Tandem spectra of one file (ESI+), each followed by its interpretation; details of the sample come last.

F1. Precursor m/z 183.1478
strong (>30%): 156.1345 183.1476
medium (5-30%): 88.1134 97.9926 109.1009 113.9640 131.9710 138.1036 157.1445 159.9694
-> C10H19N2O+; most likely C10H18N2O as [M+H]+. No structure assigned. Some main peaks are unassigned, so the spectrum may be mixed. Observed at 3.5 min.

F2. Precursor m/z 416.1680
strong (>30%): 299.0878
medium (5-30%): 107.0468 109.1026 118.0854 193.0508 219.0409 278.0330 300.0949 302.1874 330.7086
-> Best ion formula, uncertain: C22H26NO7+. A better scan would help confirm this. Some main peaks are unassigned, so the spectrum may be mixed. Observed at 3.2 min.

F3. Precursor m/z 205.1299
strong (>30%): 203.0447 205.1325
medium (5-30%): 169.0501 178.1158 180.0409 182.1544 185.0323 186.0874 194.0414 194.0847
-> Best ion formula, uncertain: C10H18N2NaO+. A better scan would help confirm this. Observed at 3.5 min.

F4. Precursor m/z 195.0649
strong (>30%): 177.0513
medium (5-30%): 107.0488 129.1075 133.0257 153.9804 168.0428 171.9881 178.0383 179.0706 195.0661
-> Best ion formula, uncertain: C10H11O4+. Observed at 2.9 min.

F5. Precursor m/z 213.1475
strong (>30%): 135.1170 [C10H15+ (loss of C2H6O3)] 195.1342 213.1473 [C12H21O3+ precursor]
medium (5-30%): 125.0621 131.1643 133.1012 [C10H13+ (loss of C2H8O3)] 136.1174 149.1313 153.0897
weak (<5%): 167.1387
-> C12H21O3+; most likely C12H20O3 as [M+H]+. No structure assigned. A better scan would help confirm this. Observed at 2.7 min.
Structure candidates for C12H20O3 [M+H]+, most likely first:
cucurbic acid, CCC=CCC1C(O)CCC1CC(=O)O 44%
CCC=CCC1CCC(O)C1CC(=O)O 4%
CCCCCC12OC(=O)CC1CCC2O 3%
other 49%

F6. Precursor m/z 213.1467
strong (>30%): 135.1161 [C10H15+ (loss of C2H6O3)] 213.1459 [C12H21O3+ precursor]
medium (5-30%): 136.1176 149.1327 [C11H17+ (loss of CH2O2 + H2O)] 177.1239 195.1355 196.1386 204.0583
weak (<5%): 139.0732 178.0612
-> C12H21O3+; most likely C12H20O3 as [M+H]+. No structure assigned. A better scan would help confirm this. Observed at 2.7 min.
Structure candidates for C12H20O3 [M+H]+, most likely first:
cucurbic acid, CCC=CCC1C(O)CCC1CC(=O)O 44%
CCC=CCC1CCC(O)C1CC(=O)O 4%
CCCCCC12OC(=O)CC1CCC2O 3%
other 49%

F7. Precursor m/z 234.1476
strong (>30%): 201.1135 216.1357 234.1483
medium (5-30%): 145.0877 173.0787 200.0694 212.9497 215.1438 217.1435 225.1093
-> Ion formula C14H20NO2+; adduct and structure open. Observed at 3.2 min.

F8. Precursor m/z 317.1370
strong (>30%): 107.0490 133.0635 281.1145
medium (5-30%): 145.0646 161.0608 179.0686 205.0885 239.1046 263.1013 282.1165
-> Ion formula C18H21O5+; adduct and structure open. A better scan would help confirm this. Observed at 3.3 min.

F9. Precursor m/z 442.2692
strong (>30%): 206.1162 [C12H16NO2+] 442.2689 [C25H36N3O4+ precursor]
medium (5-30%): 205.0263 277.1949 [C21H25+] 323.1083 343.1584 405.9758 425.2494 440.1815 440.2501
-> Best ion formula, uncertain: C25H36N3O4+. Observed at 2.8 min.

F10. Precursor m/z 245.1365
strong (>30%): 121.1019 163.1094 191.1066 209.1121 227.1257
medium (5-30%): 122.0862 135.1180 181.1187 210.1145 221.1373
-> Best ion formula, uncertain: C12H21O5+. A better scan would help confirm this. Observed at 2.7 min.

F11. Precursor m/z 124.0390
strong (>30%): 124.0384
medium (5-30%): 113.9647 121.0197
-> Ion formula C6H6NO2+; adduct and structure open. A better scan would help confirm this. Observed at 2.7 min.

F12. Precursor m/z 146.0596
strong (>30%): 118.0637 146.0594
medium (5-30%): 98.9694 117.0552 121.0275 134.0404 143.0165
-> Ion formula C9H8NO+; adduct and structure open. A better scan would help confirm this. Observed at 3.0 min.

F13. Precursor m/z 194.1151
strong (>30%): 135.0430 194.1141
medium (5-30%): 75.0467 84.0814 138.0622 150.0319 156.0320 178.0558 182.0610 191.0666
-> Neutral losses: C3H9N to 135.0430. Low-mass fragments fit 84.0814 C5H10N+. Commonly read as 84.0814 (lysine or pipecolate immonium), though other structures fit. Observed at 3.0 min.

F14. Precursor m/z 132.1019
strong (>30%): 86.0959 [C5H12N+ (loss of CH2O2)] 132.1015 [C6H14NO2+ precursor]
medium (5-30%): 90.8989 96.0876 113.9595 116.0025 122.0197 124.0035
-> C6H14NO2+; most likely C6H13NO2 as [M+H]+. No structure assigned. A better scan would help confirm this. Observed at 2.8 min.
Structure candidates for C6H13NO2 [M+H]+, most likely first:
Isoleucine, CCC(C)C(N)C(=O)O 12%
Leucine, CC(C)CC(N)C(=O)O 5%
3-aminopentan-3-yl formate, CCC(N)(CC)OC=O 3%
other 80%

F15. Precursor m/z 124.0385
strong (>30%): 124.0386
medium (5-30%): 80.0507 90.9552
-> Best ion formula, uncertain: C6H6NO2+. A better scan would help confirm this. Observed at 3.4 min.

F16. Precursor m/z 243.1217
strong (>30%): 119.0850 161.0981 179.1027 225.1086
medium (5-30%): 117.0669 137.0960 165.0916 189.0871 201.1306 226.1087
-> Ion formula C12H19O5+; adduct and structure open. Some main peaks are unassigned, so the spectrum may be mixed. Observed at 2.8 min.

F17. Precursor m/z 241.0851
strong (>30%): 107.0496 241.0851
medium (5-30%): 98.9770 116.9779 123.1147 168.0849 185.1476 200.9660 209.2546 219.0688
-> Low-mass fragments fit 107.0496 C7H7O+. Observed at 2.9 min.

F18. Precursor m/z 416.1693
strong (>30%): 299.0901 [C17H15O5+]
medium (5-30%): 179.0309 180.0356 182.1244 193.0479 297.0760 [C17H13O5+] 300.0902 367.6987 402.2089 414.2488
-> Best ion formula, uncertain: C22H26NO7+. Observed at 3.2 min.

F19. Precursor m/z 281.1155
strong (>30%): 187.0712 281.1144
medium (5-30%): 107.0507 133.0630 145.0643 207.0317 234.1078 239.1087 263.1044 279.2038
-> Unknown. Observed at 3.3 min.

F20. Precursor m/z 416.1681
strong (>30%): 299.0898 [C17H15O5+]
medium (5-30%): 107.0498 [C7H7O+] 122.0226 [C6H4NO2+] 193.0458 299.0521 300.0784 331.1971 397.2192 399.2684 414.1974
-> Best ion formula, uncertain: C22H26NO7+. A better scan would help confirm this. Observed at 3.2 min.

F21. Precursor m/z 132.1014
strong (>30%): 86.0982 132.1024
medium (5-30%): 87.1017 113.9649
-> Best ion formula, uncertain: C6H14NO2+. A better scan would help confirm this. Observed at 3.4 min.

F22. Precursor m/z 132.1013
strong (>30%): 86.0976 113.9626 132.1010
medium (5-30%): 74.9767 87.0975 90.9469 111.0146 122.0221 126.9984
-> Ion formula C6H14NO2+; adduct and structure open. A better scan would help confirm this. Observed at 3.4 min.

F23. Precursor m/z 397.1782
strong (>30%): 234.1461
medium (5-30%): 84.0805 [C5H10N+] 216.1283 221.7533 235.1522 326.0917 355.2136 359.1660 395.2227 395.6506
-> Best ion formula, uncertain: C19H29N2O5S+. Class: Carboxylic acids and derivatives. A better scan would help confirm this. Observed at 3.4 min.

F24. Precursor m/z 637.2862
strong (>30%): 311.1391 [C18H19N2O3+] 452.2160 [C25H30N3O5+] 619.2761 [C33H39N4O8+ (loss of H2O)] 637.2894 [C33H41N4O9+ precursor]
medium (5-30%): 164.0714 [C9H10NO2+] 166.0856 [C9H12NO2+] 337.1144 [C14H17N4O6+] 339.1299 [C14H19N4O6+] 479.2018 [C23H31N2O9+] 593.3009
-> C33H41N4O9+; most likely C33H40N4O9 as [M+H]+. No structure assigned. A better scan would help confirm this. Observed at 3.2 min.

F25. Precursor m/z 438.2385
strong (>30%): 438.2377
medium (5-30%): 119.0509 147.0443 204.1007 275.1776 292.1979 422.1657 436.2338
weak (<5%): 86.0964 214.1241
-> [M+H]+ of C25H31N3O4, probably Dicoumaroyl Spermidine, O=C(C=Cc1ccc(O)cc1)NCCCCNCCCNC(=O)C=Cc1ccc(O)cc1. Observed at 3.0 min.

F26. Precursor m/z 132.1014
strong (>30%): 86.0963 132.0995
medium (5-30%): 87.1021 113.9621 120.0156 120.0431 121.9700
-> Candidate ion formulas, none certain: C6H14NO2+ 0.19. Neutral losses: CH2O2 to 86.0963. Low-mass fragments fit 86.0963 C5H12N+. Commonly read as 86.0963 (leucine or isoleucine immonium), though other structures fit. Observed at 2.9 min.

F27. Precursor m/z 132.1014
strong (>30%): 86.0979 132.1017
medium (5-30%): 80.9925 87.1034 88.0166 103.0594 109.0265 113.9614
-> Ion formula C6H14NO2+; adduct and structure open. A better scan would help confirm this. Observed at 2.8 min.

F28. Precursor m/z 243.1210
strong (>30%): 179.1066 [C11H15O2+ (loss of CH2O2 + H2O)] 207.0991 225.1103
medium (5-30%): 119.0854 [C9H11+] 137.0963 [C9H13O+] 161.0971 [C11H13O+ (loss of CH6O4)] 165.0899 [C10H13O2+ (loss of C2H6O3)] 189.0873 197.1173 [C11H17O3+ (loss of CH2O2)] 226.1151
-> Best ion formula, uncertain: C12H19O5+. Another ion of the same compound would help confirm this. Observed at 2.8 min.

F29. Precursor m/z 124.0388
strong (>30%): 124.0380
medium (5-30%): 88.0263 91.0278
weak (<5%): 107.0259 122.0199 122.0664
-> Best ion formula, uncertain: C6H6NO2+. Observed at 2.8 min.

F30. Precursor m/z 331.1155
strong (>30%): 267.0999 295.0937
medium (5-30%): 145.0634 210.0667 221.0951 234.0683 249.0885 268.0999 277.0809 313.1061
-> C18H19O6+; most likely C18H18O6 as [M+H]+. No structure assigned. Observed at 3.5 min.

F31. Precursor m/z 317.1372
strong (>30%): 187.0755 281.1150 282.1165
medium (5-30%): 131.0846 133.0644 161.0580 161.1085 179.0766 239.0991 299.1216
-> C18H21O5+; most likely C18H20O5 as [M+H]+. No structure assigned. Observed at 3.3 min.

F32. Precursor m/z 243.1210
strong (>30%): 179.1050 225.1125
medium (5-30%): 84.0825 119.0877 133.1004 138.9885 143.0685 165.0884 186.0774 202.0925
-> Neutral losses: CH2O2 + H2O to 179.1050. Low-mass fragments fit 133.1004 C10H13+. Observed at 2.8 min.

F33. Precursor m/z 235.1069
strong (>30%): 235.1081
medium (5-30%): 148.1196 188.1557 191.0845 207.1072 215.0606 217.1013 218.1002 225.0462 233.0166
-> C12H15N2O3+; most likely C12H14N2O3 as [M+H]+. No structure assigned. Observed at 2.9 min.

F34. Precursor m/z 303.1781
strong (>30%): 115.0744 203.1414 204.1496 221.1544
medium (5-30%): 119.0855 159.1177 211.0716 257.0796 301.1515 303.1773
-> Best ion formula, uncertain: C15H27O6+. Observed at 3.0 min.

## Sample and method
Source: Mus musculus
Mass spectrometer: maXis
Sample: antibiotics: none; treatment: normal chow diet; strain: C57Bl/6; time: 6 months; material: feces; extract: ethanol-water (9:1); method: reverse phase C18, ESI positive, maXis Impact HD
Project: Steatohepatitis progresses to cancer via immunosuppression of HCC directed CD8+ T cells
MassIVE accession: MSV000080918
